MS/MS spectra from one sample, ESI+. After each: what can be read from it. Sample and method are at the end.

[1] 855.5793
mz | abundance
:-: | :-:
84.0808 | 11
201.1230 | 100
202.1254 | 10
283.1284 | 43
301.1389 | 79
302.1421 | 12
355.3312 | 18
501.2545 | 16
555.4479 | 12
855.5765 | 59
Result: Low-mass fragments fit 84.0808 C5H10N+. RT = 12.8 min

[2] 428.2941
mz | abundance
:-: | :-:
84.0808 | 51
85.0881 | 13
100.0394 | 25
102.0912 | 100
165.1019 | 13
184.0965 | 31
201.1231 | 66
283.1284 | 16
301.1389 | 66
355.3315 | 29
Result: Low-mass fragments fit 100.0394 C4H6NO2+, 84.0808 C5H10N+. Commonly read as 84.0808 (lysine or pipecolate immonium), though other structures fit. RT = 12.8 min

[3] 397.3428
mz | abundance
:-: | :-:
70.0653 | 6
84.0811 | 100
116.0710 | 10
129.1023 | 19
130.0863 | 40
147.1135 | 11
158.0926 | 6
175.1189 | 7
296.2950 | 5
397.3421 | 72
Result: Probably FA 17:1 amide of lysine, C23H44N2O3, as [M+H]+. Confidence 0.76. RT = 12.9 min.
Assigned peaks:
- 397.3421 precursor
- 296.2950 C19H38NO+
- 147.1135 C6H15N2O2+
- 130.0863 C6H12NO2+
- 129.1023 C6H13N2O+
- 116.0710 C5H10NO2+
- 84.0811 C5H10N+
- 70.0653 C4H8N+

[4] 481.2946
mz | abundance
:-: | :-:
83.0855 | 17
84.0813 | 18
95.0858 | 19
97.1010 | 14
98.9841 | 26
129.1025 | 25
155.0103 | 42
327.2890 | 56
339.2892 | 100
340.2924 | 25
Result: Low-mass fragments fit 129.1025 C6H13N2O+, 97.1010 C7H13+, 95.0858 C7H11+, 84.0813 C5H10N+, 83.0855 C6H11+. Commonly read as 84.0813 (lysine or pipecolate immonium), though other structures fit. RT = 12.9 min

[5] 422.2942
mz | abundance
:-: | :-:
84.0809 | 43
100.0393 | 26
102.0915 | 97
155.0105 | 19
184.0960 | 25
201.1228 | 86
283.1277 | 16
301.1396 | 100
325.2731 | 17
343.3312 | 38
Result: Low-mass fragments fit 102.0915 C5H12NO+, 100.0393 C4H6NO2+, 84.0809 C5H10N+. Commonly read as 84.0809 (lysine or pipecolate immonium), though other structures fit. RT = 13.0 min

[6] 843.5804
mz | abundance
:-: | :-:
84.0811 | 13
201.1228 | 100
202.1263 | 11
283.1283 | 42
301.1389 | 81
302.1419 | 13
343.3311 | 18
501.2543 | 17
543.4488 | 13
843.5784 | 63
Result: Best ion formula, uncertain: C42H79N6O11+. Confidence 0.59. RT = 13.0 min.
Assigned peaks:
- 843.5784 precursor
- 543.4488 C29H59N4O5+
- 501.2543 C22H37N4O9+
- 343.3311 C20H43N2O2+
- 301.1389 C13H21N2O6+
- 283.1283 C13H19N2O5+
- 201.1228 C9H17N2O3+
- 84.0811 C5H10N+

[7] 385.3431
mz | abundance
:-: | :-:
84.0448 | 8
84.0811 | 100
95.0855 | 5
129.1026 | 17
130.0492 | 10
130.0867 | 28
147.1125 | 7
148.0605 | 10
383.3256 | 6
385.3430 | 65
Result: [M+H]+ of C22H44N2O3; probably Lys-C16:0, CCCCCCCCCCCCCCCC(=O)NC(CCCCN)C(=O)O or a near isomer. Class: Carboxylic acids and derivatives. Confidence 0.74. RT = 13.1 min.
Possible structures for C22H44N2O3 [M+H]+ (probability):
- Lys-C16:0, CCCCCCCCCCCCCCCC(=O)NC(CCCCN)C(=O)O (0.74)
- 2-amino-6-(hexadecanoylamino)hexanoic acid, CCCCCCCCCCCCCCCC(=O)NCCCCC(N)C(=O)O (0.04)
- other (0.22)
Assigned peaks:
- 385.3430 precursor
- 147.1125 C6H15N2O2+
- 130.0867 C6H12NO2+
- 130.0492 C5H8NO3+
- 129.1026 C6H13N2O+
- 95.0855 C7H11+
- 84.0811 C5H10N+
- 84.0448 C4H6NO+

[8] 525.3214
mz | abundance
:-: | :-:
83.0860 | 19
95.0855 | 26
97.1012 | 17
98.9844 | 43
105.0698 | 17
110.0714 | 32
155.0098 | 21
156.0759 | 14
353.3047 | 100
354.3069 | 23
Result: C25H50O9P+; most likely C25H49O9P as [M+H]+. No structure assigned. Class: Glycerophospholipids. Confidence 0.94. RT = 13.2 min.
Assigned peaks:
- 353.3047 C22H41O3+
- 155.0098 C3H8O5P+
- 105.0698 C8H9+
- 98.9844 H4O4P+
- 97.1012 C7H13+
- 95.0855 C7H11+
- 83.0860 C6H11+

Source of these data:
The study covers: Burkholderia thailandensis E264, Vibrio coralliilyticus, Pseudoalteromonas
Mass spectrometer: impact II
Preparation in this study: Ethyl acetate extraction of cultures (solid phase extraction C18 for Burkholderia); reverse phase C18 LC-MS on a Bruker impact II, positive electrospray; sulfadimethoxine internal standard.
Extract: dried (lyophilized) material
Material: bacterial culture from coral isolate
Repository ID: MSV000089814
